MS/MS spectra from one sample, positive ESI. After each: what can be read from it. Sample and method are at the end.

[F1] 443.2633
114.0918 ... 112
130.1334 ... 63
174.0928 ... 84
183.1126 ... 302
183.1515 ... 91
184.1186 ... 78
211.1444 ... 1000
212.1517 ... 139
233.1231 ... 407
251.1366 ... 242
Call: The ion is C22H36N4NaO4+. A better scan would help confirm this. Confidence 0.94. tR 8.7 min.
Peak formulas, by exact mass: 114.0918 C6H12NO+; 130.1334 C6H16N3+; 174.0928 C11H12NO+

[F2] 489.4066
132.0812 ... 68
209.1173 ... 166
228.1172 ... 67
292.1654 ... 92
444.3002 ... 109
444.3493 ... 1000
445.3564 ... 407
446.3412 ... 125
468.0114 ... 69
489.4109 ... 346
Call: Precursor loses C2H7N to 444.3493. Formula candidates: C30H53N2O3+ (58% of fragment height). tR 9.6 min.

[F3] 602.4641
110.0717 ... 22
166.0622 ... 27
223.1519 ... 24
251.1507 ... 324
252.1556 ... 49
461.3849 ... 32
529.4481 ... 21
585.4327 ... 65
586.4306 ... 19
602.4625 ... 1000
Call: Precursor loses NH3 to 585.4327. tR 9.5 min.

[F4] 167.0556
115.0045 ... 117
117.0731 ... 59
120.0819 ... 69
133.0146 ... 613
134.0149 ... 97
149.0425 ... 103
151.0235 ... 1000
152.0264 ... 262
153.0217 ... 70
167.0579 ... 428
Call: C5H11O6+; most likely C5H10O6 as [M+H]+. No structure assigned. A better scan would help confirm this. Confidence 0.76. tR 9.1 min.
Peak formulas, by exact mass: 133.0146 C4H5O5+ loss of CH6O; 151.0235 C4H7O6+ loss of CH4

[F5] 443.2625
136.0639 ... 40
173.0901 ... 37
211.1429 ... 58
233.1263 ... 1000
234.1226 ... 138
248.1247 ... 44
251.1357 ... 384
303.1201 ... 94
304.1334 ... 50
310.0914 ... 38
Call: The ion is C22H36N4NaO4+. A better scan would help confirm this. Confidence 0.95. tR 8.9 min.
Peak formulas, by exact mass: 248.1247 C12H19NNaO3+ loss of C10H17N3O; 251.1357 C11H20N2NaO3+ loss of C11H16N2O

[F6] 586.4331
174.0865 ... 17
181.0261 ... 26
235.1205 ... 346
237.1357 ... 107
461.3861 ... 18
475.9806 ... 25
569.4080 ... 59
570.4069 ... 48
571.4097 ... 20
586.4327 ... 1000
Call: Precursor loses NH3 to 569.4080. tR 9.4 min.

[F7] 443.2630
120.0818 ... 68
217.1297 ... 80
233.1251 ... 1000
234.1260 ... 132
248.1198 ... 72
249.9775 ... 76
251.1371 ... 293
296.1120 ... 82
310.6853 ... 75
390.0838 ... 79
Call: The ion is C22H36N4NaO4+. A better scan would help confirm this. Confidence 0.94. tR 8.8 min.
Peak formulas, by exact mass: 120.0818 C8H10N+

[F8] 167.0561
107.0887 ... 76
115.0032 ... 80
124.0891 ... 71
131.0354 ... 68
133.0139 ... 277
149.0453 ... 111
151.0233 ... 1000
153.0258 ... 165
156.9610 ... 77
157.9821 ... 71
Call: C5H11O6+; most likely C5H10O6 as [M+H]+. No structure assigned. A better scan would help confirm this. Confidence 0.71. tR 8.7 min.
Peak formulas, by exact mass: 115.0032 C4H3O4+ loss of CH8O2; 131.0354 C5H7O4+ loss of 2 H2O; 133.0139 C4H5O5+ loss of CH6O; 149.0453 C5H9O5+ loss of H2O; 151.0233 C4H7O6+ loss of CH4

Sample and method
Species named by the depositors: Colostethus panamansis
MS platform: maXis
Extract: ethyl acetate
Setting: ventral skin
Medium: R2A broth
Study: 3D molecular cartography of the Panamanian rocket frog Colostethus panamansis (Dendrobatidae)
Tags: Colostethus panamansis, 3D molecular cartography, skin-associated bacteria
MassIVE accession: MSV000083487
